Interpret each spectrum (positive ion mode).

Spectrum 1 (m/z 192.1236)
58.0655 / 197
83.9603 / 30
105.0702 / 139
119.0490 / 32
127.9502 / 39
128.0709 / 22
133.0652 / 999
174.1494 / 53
Tentative composition C8H18NO4+. The call may need more than this one scan. It comes off at 8.6 min.

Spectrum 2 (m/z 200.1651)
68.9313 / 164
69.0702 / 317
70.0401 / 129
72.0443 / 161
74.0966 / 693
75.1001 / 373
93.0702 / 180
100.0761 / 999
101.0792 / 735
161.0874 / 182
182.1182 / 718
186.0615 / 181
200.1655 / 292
Ion C11H22NO2+, likely [M+H]+ of C11H21NO2; structure open. It comes off at 8.6 min.

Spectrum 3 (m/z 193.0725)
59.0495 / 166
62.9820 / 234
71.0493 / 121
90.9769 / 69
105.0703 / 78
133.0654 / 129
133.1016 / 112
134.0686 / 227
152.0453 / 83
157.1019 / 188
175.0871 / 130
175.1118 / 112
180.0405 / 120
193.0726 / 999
Tentative composition C8H9N4O2+. This scan alone may not settle the call. It comes off at 8.6 min.

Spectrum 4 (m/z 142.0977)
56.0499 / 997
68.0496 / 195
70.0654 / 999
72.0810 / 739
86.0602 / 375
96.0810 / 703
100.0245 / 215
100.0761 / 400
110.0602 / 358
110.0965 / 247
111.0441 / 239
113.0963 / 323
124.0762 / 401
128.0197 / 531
Ion C6H12N3O+, likely [M+H]+ of C6H11N3O; structure open. It comes off at 8.6 min.

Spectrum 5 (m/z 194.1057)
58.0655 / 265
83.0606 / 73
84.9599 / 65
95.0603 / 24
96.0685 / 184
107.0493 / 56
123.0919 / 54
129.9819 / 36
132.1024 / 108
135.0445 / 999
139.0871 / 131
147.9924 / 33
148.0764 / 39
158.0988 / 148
Small ions: 139.0871 C7H11N2O+, 123.0919 C7H11N2+, 83.0606 C4H7N2+, 58.0655 C3H8N+. Formula: undetermined. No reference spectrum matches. It comes off at 8.6 min.

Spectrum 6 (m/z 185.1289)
71.0493 / 146 "C4H7O+"
102.0916 / 288 "C5H12NO+ (loss of C4H5NO)"
103.0950 / 156
107.0856 / 244 "C8H11+ (loss of CH6N2O2)"
108.9615 / 165
111.0444 / 999 "C6H7O2+ (loss of C3H10N2)"
112.0761 / 164 "C6H10NO+ (loss of C3H7NO)"
121.0651 / 146 "C8H9O+ (loss of CH8N2O)"
121.1014 / 173
123.0445 / 299
137.0601 / 354
149.0602 / 486
167.0537 / 186
185.1298 / 264 "precursor"
Tentative composition C9H17N2O2+. It comes off at 8.6 min.

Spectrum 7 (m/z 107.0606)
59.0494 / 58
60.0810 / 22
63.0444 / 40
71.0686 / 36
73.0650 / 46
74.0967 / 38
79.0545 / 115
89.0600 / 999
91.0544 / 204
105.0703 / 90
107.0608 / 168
Small ions: 79.0545 C6H7+. Formula: undetermined. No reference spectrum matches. It comes off at 8.6 min.

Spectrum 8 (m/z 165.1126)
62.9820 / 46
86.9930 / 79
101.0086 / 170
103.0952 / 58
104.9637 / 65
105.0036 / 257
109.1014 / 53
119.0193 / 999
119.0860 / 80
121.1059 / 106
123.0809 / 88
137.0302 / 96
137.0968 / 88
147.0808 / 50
Formula: undetermined. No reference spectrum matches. It comes off at 8.7 min.

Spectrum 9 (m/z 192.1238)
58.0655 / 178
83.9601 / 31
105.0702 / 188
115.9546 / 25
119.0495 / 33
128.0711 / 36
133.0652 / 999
Tentative composition C8H18NO4+. The call may need more than this one scan. It comes off at 8.7 min.

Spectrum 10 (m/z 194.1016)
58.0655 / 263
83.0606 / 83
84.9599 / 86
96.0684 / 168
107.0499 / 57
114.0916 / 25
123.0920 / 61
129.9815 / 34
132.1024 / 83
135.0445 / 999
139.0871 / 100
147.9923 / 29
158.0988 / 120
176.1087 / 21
Small ions: 132.1024 C6H14NO2+, 83.0606 C4H7N2+, 58.0655 C3H8N+. Formula: undetermined. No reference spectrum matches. It comes off at 8.7 min.

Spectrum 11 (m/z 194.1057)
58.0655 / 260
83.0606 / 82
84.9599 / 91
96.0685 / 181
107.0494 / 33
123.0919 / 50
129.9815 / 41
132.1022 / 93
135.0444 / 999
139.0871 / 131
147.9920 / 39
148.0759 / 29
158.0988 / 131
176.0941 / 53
Small ions: 139.0871 C7H11N2O+, 83.0606 C4H7N2+, 58.0655 C3H8N+. Formula: undetermined. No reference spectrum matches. It comes off at 8.7 min.

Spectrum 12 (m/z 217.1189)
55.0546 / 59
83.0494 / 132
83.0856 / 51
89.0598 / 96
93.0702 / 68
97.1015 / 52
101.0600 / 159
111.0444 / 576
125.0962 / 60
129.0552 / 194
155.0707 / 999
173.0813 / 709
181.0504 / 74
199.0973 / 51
Small ions: 173.0813 C8H13O4+, 155.0707 C8H11O3+, 129.0552 C6H9O3+, 125.0962 C8H13O+, 111.0444 C6H7O2+, 101.0600 C5H9O2+, 97.1015 C7H13+, 93.0702 C7H9+, 89.0598 C4H9O2+, 83.0856 C6H11+, 83.0494 C5H7O+, 55.0546 C4H7+. Formula: undetermined. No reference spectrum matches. It comes off at 8.7 min.

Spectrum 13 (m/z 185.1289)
102.0916 / 280 "C5H12NO+ (loss of C4H5NO)"
103.0951 / 187
107.0856 / 172 "C8H11+ (loss of CH6N2O2)"
108.9615 / 130
111.0444 / 999 "C6H7O2+ (loss of C3H10N2)"
112.0759 / 152 "C6H10NO+ (loss of C3H7NO)"
121.0652 / 181 "C8H9O+ (loss of CH8N2O)"
121.1018 / 170
123.0445 / 266
137.0600 / 332
139.1122 / 124
149.0601 / 431
167.0544 / 149
185.1296 / 213 "precursor"
Tentative composition C9H17N2O2+. It comes off at 8.7 min.

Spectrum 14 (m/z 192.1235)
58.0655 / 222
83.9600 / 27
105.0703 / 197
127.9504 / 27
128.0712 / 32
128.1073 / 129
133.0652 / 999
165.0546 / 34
Tentative composition C8H18NO4+. The call may need more than this one scan. It comes off at 8.7 min.

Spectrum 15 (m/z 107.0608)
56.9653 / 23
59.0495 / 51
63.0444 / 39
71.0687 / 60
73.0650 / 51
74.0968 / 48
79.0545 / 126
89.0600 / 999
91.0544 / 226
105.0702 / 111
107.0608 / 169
Small ions: 79.0545 C6H7+. Formula: undetermined. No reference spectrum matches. It comes off at 8.7 min.

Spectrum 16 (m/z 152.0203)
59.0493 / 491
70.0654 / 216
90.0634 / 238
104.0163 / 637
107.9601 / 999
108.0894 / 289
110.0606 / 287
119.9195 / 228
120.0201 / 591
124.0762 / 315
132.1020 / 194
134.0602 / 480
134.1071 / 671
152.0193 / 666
Tentative composition C4H10NOS2+. This scan alone may not settle the call. It comes off at 8.7 min.

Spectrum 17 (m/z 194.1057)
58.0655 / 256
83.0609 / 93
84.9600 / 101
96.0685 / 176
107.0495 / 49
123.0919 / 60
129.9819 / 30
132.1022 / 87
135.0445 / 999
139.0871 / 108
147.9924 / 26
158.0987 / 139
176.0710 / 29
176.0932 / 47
Small ions: 139.0871 C7H11N2O+, 123.0919 C7H11N2+, 83.0609 C4H7N2+, 58.0655 C3H8N+. Formula: undetermined. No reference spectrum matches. It comes off at 8.8 min.

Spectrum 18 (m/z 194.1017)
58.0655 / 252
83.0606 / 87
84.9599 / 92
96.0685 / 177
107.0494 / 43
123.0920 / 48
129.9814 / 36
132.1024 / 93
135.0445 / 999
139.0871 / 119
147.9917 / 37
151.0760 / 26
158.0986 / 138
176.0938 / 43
Small ions: 132.1024 C6H14NO2+, 83.0606 C4H7N2+, 58.0655 C3H8N+. Formula: undetermined. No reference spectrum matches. It comes off at 8.8 min.

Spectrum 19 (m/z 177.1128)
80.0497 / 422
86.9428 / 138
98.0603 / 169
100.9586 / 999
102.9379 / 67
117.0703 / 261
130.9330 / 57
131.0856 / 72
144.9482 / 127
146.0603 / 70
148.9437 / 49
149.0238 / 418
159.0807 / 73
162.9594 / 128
Small ions: 98.0603 C5H8NO+, 80.0497 C5H6N+. Formula: undetermined. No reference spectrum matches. It comes off at 8.8 min.

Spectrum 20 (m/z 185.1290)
69.0702 / 134 "C5H9+"
102.0915 / 357 "C5H12NO+ (loss of C4H5NO)"
103.0947 / 213
107.0858 / 198 "C8H11+ (loss of CH6N2O2)"
108.9614 / 157
111.0445 / 999 "C6H7O2+ (loss of C3H10N2)"
112.0762 / 241 "C6H10NO+ (loss of C3H7NO)"
121.0649 / 131 "C8H9O+ (loss of CH8N2O)"
121.1016 / 150
123.0445 / 240
137.0599 / 396
149.0602 / 460
167.0537 / 152
185.1292 / 199 "precursor"
Tentative composition C9H17N2O2+. It comes off at 8.8 min.

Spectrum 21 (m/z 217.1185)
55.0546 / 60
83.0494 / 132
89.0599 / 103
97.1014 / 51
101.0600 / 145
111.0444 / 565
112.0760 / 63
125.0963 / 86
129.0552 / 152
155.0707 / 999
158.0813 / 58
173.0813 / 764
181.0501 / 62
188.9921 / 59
Small ions: 173.0813 C8H13O4+, 158.0813 C7H12NO3+, 155.0707 C8H11O3+, 129.0552 C6H9O3+, 125.0963 C8H13O+, 112.0760 C6H10NO+, 111.0444 C6H7O2+, 101.0600 C5H9O2+, 97.1014 C7H13+, 89.0599 C4H9O2+, 83.0494 C5H7O+, 55.0546 C4H7+. Tentative formulas, best first: C9H17N2O4+, score 0.47. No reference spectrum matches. It comes off at 8.8 min.

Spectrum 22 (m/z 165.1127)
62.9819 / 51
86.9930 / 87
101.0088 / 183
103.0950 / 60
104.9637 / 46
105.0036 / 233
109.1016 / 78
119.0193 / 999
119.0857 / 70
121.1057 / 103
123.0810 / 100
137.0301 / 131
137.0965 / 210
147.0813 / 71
Formula: undetermined. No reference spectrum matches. It comes off at 8.8 min.

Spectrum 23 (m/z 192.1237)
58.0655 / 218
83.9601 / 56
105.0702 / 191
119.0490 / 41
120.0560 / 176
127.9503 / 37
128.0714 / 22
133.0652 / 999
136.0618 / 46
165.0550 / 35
Tentative composition C8H18NO4+. The call may need more than this one scan. It comes off at 8.8 min.

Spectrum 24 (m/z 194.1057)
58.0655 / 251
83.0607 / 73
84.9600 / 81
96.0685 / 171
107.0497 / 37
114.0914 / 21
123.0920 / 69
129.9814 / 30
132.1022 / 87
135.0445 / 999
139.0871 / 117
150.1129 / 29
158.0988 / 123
Small ions: 139.0871 C7H11N2O+, 123.0920 C7H11N2+, 83.0607 C4H7N2+, 58.0655 C3H8N+. Formula: undetermined. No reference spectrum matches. It comes off at 8.8 min.

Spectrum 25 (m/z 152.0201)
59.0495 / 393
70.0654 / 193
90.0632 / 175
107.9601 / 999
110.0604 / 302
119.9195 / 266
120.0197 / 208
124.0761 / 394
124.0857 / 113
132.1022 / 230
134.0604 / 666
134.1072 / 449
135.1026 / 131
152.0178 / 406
Tentative composition C4H10NOS2+. This scan alone may not settle the call. It comes off at 8.8 min.

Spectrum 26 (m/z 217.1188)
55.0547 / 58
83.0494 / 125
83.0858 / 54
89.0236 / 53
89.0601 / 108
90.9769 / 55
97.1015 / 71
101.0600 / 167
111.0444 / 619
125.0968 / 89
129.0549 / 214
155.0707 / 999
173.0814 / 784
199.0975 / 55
Small ions: 173.0814 C8H13O4+, 155.0707 C8H11O3+, 129.0549 C6H9O3+, 125.0968 C8H13O+, 111.0444 C6H7O2+, 101.0600 C5H9O2+, 97.1015 C7H13+, 89.0601 C4H9O2+, 89.0236 C3H5O3+, 83.0858 C6H11+, 83.0494 C5H7O+, 55.0547 C4H7+. Formula: undetermined. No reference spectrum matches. It comes off at 8.9 min.

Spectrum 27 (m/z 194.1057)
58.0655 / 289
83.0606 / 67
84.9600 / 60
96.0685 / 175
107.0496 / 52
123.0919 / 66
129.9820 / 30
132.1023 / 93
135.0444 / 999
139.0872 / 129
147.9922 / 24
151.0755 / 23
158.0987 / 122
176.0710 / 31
Small ions: 139.0872 C7H11N2O+, 123.0919 C7H11N2+, 83.0606 C4H7N2+, 58.0655 C3H8N+. Formula: undetermined. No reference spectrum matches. It comes off at 8.9 min.

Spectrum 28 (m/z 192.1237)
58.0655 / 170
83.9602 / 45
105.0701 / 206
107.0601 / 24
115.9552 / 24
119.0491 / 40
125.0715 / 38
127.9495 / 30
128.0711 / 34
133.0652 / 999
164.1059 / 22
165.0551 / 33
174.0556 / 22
Tentative composition C8H18NO4+. The call may need more than this one scan. It comes off at 8.9 min.

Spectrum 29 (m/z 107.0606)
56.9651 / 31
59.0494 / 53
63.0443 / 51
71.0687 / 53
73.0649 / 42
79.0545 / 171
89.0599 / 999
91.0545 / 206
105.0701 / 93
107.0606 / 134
Tentative composition C6H7N2+. The call may need more than this one scan. Some main peaks are unassigned, so the spectrum may be mixed. It comes off at 8.9 min.

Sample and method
Mass spectrometer: Q Exactive
Preparation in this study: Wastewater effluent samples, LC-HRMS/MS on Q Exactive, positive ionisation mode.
Material: wastewater effluent
Method: positive mode LC-MS/MS Q Exactive
Title: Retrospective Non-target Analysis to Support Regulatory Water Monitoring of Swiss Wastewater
